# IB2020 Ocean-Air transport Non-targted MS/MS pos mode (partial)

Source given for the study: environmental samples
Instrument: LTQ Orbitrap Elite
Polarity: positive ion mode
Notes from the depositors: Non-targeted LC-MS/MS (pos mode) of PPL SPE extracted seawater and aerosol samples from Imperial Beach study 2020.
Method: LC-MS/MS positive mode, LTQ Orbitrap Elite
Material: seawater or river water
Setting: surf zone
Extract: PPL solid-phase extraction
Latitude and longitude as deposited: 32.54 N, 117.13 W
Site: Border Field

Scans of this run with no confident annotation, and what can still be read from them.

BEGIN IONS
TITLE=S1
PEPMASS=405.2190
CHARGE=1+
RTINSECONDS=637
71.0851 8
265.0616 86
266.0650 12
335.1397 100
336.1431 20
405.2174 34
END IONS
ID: Likely formula C23H33O4P ([M+H]+, ion C23H34O4P+). Class: Organic phosphoric acids and derivatives.
Annotated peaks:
- 71.0851 C5H11+
- 265.0616 C13H14O4P+ (C10H20 lost)
- 335.1397 C18H24O4P+ (C5H10 lost)
- 405.2174 C23H34O4P+ precursor
Possible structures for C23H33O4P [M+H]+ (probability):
- 0.17 CCC(C)(C)c1ccc(OP(=O)(OC)Oc2ccc(C(C)(C)CC)cc2)cc1 (in silico)
- 0.83 something else

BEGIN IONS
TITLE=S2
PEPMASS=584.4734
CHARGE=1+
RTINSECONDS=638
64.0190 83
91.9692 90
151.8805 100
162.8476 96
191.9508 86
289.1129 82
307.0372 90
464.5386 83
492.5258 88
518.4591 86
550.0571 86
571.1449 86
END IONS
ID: Tentative composition C30H66NO9+. This scan alone may not settle the call.

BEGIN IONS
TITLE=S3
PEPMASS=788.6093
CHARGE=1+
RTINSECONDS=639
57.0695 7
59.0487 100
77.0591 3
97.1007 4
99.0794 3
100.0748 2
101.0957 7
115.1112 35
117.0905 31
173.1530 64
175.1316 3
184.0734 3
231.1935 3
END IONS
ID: Likely formula C40H82O13 ([M+NH4]+, ion C40H86NO13+). Class: Organooxygen compounds.
Annotated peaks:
- 57.0695 C4H9+
- 59.0487 C3H7O+
- 101.0957 C6H13O+
- 115.1112 C7H15O+
- 117.0905 C6H13O2+
- 173.1530 C10H21O2+
Possible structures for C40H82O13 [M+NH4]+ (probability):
- 0.40 CCCCOCC(C)OCC(C)OCC(C)OCC(C)OCC(C)OCC(C)OCC(C)OCC(C)OCC(C)OCC(C)OCC(C)OCC(C)O
- 0.26 CCCCOC(C)COC(C)COC(C)COC(C)COC(C)COC(C)COC(C)COC(C)COC(C)COC(C)COC(C)COC(C)CO
- 0.34 something else

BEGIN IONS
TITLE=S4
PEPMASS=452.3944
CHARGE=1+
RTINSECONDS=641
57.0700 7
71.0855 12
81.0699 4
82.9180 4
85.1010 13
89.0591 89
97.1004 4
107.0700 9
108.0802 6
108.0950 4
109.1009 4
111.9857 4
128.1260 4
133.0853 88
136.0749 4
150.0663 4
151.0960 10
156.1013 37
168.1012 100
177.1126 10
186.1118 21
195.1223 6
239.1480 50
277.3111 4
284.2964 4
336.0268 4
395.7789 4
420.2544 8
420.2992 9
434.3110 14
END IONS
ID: Tentative composition C24H54NO6+. Class: Organooxygen compounds.
Annotated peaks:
- 57.0700 C4H9+
- 71.0855 C5H11+
- 85.1010 C6H13+
- 97.1004 C7H13+
- 107.0700 C4H11O3+
- 109.1009 C8H13+
- 151.0960 C6H15O4+
- 156.1013 C8H14NO2+
- 168.1012 C9H14NO2+
- 186.1118 C9H16NO3+
- 195.1223 C8H19O5+
- 239.1480 C10H23O6+

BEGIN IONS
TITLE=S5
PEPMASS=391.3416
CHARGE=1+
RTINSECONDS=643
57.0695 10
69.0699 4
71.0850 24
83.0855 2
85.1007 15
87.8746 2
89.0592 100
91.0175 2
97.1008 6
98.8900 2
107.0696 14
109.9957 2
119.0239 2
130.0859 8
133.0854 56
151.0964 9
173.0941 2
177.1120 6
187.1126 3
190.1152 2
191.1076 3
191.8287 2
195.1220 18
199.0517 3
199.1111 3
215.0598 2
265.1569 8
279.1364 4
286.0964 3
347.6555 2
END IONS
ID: [M+H]+ of C22H46O5; a weak lead is 2-[2-[2-(2-tetradecoxyethoxy)ethoxy]ethoxy]ethanol, CCCCCCCCCCCCCCOCCOCCOCCOCCO or something close to it. Class: Organooxygen compounds.
Annotated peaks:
- 57.0695 C4H9+
- 69.0699 C5H9+
- 71.0850 C5H11+
- 85.1007 C6H13+
- 97.1008 C7H13+
- 107.0696 C4H11O3+
- 151.0964 C6H15O4+
- 195.1220 C8H19O5+ (C14H28 lost)
Possible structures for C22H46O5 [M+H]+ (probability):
- 0.63 2-[2-[2-(2-tetradecoxyethoxy)ethoxy]ethoxy]ethanol, CCCCCCCCCCCCCCOCCOCCOCCOCCO
- 0.37 something else

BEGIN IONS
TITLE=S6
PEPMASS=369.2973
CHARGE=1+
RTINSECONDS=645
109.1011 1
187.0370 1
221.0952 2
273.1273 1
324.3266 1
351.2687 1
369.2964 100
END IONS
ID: Composition C20H42NaO4+; not identified further. Another ion of the same compound would help confirm this.

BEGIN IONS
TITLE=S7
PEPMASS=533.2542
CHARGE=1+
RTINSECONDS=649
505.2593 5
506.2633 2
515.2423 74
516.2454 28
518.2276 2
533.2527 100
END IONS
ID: Tentative composition C33H33N4O3+.
Annotated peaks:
- 505.2593 C32H33N4O2+ (CO lost)
- 515.2423 C33H31N4O2+ (H2O lost)
- 533.2527 C33H33N4O3+ precursor

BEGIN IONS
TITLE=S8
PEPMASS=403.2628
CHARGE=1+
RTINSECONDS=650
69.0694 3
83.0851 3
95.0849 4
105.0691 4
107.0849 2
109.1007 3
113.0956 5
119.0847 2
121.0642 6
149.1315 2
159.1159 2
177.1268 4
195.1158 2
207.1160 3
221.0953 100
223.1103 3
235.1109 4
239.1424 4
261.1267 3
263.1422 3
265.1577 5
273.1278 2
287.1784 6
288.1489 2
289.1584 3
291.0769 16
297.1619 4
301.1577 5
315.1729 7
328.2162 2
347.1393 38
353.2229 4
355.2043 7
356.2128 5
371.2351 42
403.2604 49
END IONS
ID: Tentative composition C28H35O2+.
Annotated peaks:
- 105.0691 C8H9+
- 113.0956 C7H13O+
- 121.0642 C8H9O+
- 177.1268 C12H17O+
- 221.0953 C16H13O+ (C12H22O lost)
- 265.1577 C19H21O+ (C9H14O lost)
- 287.1784 C22H23+ (C6H12O2 lost)
- 301.1577 C22H21O+ (C6H14O lost)
- 315.1729 C23H23O+ (C5H12O lost)
- 355.2043 C26H27O+ (C2H8O lost)
- 371.2351 C27H31O+ (CH4O lost)
- 403.2604 C28H35O2+ precursor

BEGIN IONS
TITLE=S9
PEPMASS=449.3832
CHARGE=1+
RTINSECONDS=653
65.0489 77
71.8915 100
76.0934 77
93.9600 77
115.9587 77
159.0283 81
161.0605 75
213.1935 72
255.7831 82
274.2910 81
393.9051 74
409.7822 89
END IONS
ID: Composition C25H53O6+; not identified further. This scan alone may not settle the call.

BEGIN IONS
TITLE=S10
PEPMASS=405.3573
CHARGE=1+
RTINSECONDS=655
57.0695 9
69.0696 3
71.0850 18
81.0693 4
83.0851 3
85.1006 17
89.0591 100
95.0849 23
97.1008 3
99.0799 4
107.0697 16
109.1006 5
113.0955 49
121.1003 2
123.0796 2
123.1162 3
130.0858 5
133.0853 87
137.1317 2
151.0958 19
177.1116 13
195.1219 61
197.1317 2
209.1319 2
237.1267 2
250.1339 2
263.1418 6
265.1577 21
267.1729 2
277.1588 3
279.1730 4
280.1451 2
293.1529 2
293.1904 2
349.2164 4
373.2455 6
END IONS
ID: [M+H]+ of C23H48O5; a weak lead is 2-[2-[2-(2-pentadecoxyethoxy)ethoxy]ethoxy]ethanol, CCCCCCCCCCCCCCCOCCOCCOCCOCCO or something close to it. Class: Organooxygen compounds.
Annotated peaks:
- 57.0695 C4H9+
- 71.0850 C5H11+
- 81.0693 C6H9+
- 85.1006 C6H13+
- 95.0849 C7H11+
- 99.0799 C6H11O+
- 107.0697 C4H11O3+
- 109.1006 C8H13+
- 113.0955 C7H13O+
- 151.0958 C6H15O4+
- 195.1219 C8H19O5+
Possible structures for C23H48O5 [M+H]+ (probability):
- 0.65 2-[2-[2-(2-pentadecoxyethoxy)ethoxy]ethoxy]ethanol, CCCCCCCCCCCCCCCOCCOCCOCCOCCO
- 0.35 something else

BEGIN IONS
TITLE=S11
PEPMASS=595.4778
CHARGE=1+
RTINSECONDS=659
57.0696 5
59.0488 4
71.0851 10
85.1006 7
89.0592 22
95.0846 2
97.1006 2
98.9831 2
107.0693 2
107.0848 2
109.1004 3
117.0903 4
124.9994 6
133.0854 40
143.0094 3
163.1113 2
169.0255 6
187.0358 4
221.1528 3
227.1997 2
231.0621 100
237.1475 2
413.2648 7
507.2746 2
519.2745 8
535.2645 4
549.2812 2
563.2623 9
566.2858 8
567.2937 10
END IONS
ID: Tentative composition C32H67O9+. This scan alone may not settle the call.

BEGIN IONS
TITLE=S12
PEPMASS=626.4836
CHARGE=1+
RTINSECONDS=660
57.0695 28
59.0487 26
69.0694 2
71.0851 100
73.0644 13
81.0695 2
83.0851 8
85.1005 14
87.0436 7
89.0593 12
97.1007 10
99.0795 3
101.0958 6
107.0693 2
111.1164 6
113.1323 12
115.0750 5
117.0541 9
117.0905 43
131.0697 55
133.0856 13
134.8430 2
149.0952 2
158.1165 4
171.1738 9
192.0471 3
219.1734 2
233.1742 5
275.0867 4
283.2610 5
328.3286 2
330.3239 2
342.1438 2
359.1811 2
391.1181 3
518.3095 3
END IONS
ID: [M+NH4]+ of C32H64O10; a weak lead is CCCCCCCCCCCCCCCC(=O)OCCOCCOCCOCCOCCOCCOCCOCCO or something close to it. This scan alone may not settle the call.
Annotated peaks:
- 57.0695 C4H9+
- 59.0487 C3H7O+
- 71.0851 C5H11+
- 73.0644 C4H9O+
- 83.0851 C6H11+
- 85.1005 C6H13+
- 87.0436 C4H7O2+
- 89.0593 C4H9O2+
- 97.1007 C7H13+
- 101.0958 C6H13O+
- 111.1164 C8H15+
- 113.1323 C8H17+
- 115.0750 C6H11O2+
- 117.0541 C5H9O3+
- 117.0905 C6H13O2+
- 131.0697 C6H11O3+
- 133.0856 C6H13O3+
- 171.1738 C11H23O+
- 233.1742 C12H25O4+
- 283.2610 C18H35O2+
Possible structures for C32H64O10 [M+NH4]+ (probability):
- 0.69 CCCCCCCCCCCCCCCC(=O)OCCOCCOCCOCCOCCOCCOCCOCCO
- 0.31 something else

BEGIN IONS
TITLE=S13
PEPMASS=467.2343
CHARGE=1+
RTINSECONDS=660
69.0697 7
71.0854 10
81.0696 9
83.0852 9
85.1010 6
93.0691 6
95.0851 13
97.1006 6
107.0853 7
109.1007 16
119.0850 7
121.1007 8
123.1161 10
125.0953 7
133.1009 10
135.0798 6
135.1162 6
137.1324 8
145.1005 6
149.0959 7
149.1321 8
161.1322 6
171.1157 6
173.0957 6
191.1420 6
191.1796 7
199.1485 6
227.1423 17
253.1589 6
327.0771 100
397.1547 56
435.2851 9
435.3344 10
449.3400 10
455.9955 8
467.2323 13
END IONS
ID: Low-mass fragments fit 171.1157 C13H15+, 161.1322 C12H17+, 149.1321 C11H17+, 149.0959 C10H13O+, 145.1005 C11H13+, 137.1324 C10H17+, 135.1162 C10H15+, 135.0798 C9H11O+, 133.1009 C10H13+, 125.0953 C8H13O+, 123.1161 C9H15+, 121.1007 C9H13+, 119.0850 C9H11+, 109.1007 C8H13+, 107.0853 C8H11+, 97.1006 C7H13+, 95.0851 C7H11+, 93.0691 C7H9+, 85.1010 C6H13+, 83.0852 C6H11+, 81.0696 C6H9+, 71.0854 C5H11+, 69.0697 C5H9+. Ranked ion formulas (unconfirmed): C28H36O4P+, score 0.50. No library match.

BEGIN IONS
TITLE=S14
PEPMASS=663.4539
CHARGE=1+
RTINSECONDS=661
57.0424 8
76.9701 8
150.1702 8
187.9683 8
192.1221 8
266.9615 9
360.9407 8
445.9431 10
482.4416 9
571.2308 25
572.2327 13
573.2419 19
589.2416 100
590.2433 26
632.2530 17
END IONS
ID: Composition C42H64O4P+; not identified further. This scan alone may not settle the call.

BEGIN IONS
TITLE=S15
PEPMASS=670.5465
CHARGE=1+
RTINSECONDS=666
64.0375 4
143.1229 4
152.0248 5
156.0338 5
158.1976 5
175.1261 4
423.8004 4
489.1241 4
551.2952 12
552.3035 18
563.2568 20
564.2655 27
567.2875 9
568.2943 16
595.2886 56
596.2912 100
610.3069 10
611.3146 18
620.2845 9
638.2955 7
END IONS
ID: Composition C35H76NO10+; not identified further. This scan alone may not settle the call. Some main peaks are unassigned, so the spectrum may be mixed.
